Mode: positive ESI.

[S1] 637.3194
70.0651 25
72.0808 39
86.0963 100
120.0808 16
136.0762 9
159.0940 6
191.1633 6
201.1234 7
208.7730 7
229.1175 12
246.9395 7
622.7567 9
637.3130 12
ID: By mass alone: 136.0762 C8H10NO+, 120.0808 C8H10N+, 86.0963 C5H12N+, 72.0808 C4H10N+, 70.0651 C4H8N+. Often a marker: 120.0808 (phenylalanine immonium), 86.0963 (leucine or isoleucine immonium), 70.0651 (proline immonium); isomers are possible. Observed at 242 s.

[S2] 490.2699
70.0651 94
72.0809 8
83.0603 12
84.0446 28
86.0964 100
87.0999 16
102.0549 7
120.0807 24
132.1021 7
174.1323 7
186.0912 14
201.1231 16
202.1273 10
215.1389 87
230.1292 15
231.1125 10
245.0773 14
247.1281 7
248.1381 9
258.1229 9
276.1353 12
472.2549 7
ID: Tentative formulas, best first: C29H36N3O4+ (81% of fragment height). By mass alone: 132.1021 C6H14NO2+, 120.0807 C8H10N+, 102.0549 C4H8NO2+, 86.0964 C5H12N+, 84.0446 C4H6NO+, 83.0603 C4H7N2+, 72.0809 C4H10N+, 70.0651 C4H8N+. Often a marker: 120.0807 (phenylalanine immonium), 86.0964 (leucine or isoleucine immonium), 84.0446 (glutamate or glutamine fragment); isomers are possible. Observed at 246 s.

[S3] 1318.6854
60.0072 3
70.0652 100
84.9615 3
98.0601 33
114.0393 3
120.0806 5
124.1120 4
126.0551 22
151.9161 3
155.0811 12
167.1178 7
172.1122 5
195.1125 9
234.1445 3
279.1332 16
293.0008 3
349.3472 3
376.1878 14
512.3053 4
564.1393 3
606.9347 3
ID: By mass alone: 172.1122 C12H14N+, 167.1178 C9H15N2O+, 126.0551 C6H8NO2+, 98.0601 C5H8NO+, 70.0652 C4H8N+. Often a marker: 70.0652 (proline immonium); isomers are possible. Observed at 264 s.

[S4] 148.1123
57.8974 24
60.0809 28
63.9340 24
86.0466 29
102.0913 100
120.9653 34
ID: Tentative composition C10H14N+. Observed at 327 s.

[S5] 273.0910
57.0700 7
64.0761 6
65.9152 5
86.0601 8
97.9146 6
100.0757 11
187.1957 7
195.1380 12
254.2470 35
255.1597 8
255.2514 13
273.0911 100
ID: By mass alone: 100.0757 C5H10NO+, 86.0601 C4H8NO+, 57.0700 C4H9+. Observed at 361 s.

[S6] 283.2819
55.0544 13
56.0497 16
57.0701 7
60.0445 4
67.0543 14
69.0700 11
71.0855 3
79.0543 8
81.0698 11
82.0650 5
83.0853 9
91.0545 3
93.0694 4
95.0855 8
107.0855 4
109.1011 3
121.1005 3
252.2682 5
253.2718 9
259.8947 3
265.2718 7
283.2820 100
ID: The ion is C18H36NO+. What was isolated is the M+1 isotope of that ion. Observed at 400 s.

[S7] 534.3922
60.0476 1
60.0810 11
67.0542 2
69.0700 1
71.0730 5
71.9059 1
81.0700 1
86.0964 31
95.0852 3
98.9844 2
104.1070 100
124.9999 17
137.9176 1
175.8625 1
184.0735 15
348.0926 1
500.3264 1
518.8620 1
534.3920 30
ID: Probably LPC O-20:2, C28H56NO6P, as [M+H]+. Observed at 483 s.
Fragment ions: 60.0810 C3H10N+; 86.0964 C5H12N+; 104.1070 C5H14NO+; 124.9999 C2H6O4P+; 184.0735 C5H15NO4P+; 534.3920 C28H57NO6P+ (precursor)

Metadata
Species: Homo sapiens
MS platform: Q Exactive
Run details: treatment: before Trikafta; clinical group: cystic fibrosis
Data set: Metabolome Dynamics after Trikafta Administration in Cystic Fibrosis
